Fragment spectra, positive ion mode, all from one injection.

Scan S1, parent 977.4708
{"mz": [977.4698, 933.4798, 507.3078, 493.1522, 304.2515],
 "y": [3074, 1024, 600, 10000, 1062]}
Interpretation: Tentative composition C48H74NaO19+. (p = 0.86). Retention time: 4.5 min.
Possible structures for C48H74O19 [M+Na]+ (probability): Chiisanoside, C=C(C)C1CCC2(C(=O)OC3OC(COC4OC(CO)C(OC5OC(C)C(O)C(O)C5O)C(O)C4O)C(O)C(O)C3O)CCC3(C)C(CC4OC(=O)CC(O)C5(C)C(C(=C)C)CCC3(C)C45)C12, p=0.14; not listed, p=0.86

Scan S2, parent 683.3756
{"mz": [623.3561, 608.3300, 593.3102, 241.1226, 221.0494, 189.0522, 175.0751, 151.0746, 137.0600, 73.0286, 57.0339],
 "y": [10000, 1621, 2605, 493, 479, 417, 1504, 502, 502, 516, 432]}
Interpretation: Tentative composition C37H56NaO10+. (p = 0.61). Retention time: 5.9 min.
Possible structures for C37H56O10 [M+Na]+ (probability): 26-Deoxyactein, CC(=O)OC1CC23CC24CCC(OC2OCC(O)C(O)C2O)C(C)(C)C4CCC3C2(C)CC3OC4(CC(C)C3C12C)OCC1(C)OC14, p=0.16; CC(=O)OC(C)(C)C1OC23OC1CC(C)C2C1(C)CCC24CC25CCC(OC2OCC(O)C(O)C2O)C(C)(C)C5CC=C4C1(C)C3O, p=0.04; not listed, p=0.80

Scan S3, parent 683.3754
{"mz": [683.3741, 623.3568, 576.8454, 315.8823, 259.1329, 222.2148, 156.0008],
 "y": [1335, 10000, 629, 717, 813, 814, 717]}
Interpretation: Likely formula C37H56O10 ([M+Na]+, ion C37H56NaO10+). (p = 0.86). Retention time: 5.9 min.
Possible structures for C37H56O10 [M+Na]+ (probability): 26-Deoxyactein, CC(=O)OC1CC23CC24CCC(OC2OCC(O)C(O)C2O)C(C)(C)C4CCC3C2(C)CC3OC4(CC(C)C3C12C)OCC1(C)OC14, p=0.34; Cimiracemoside J, C=C(C)C1OC23OC1CC(C)C2C1(C)C(OC(C)=O)CC24CC25CCC(OC2OCC(O)C(O)C2O)C(C)(C)C5CCC4C1(C)C3O, p=0.13; CC(=O)OC(C)(C)C1OC23OC1CC(C)C2C1(C)CCC24CC25CCC(OC2OCC(O)C(O)C2O)C(C)(C)C5CC=C4C1(C)C3O, p=0.04; not listed, p=0.49

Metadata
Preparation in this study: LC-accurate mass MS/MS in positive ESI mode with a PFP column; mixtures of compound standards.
This injection: method: positive ESI, PFP column; run type: standard; material: mixture of reference compounds (metabolites and exposome chemicals)
Study: 2022 CASMI Contest - Raw Data
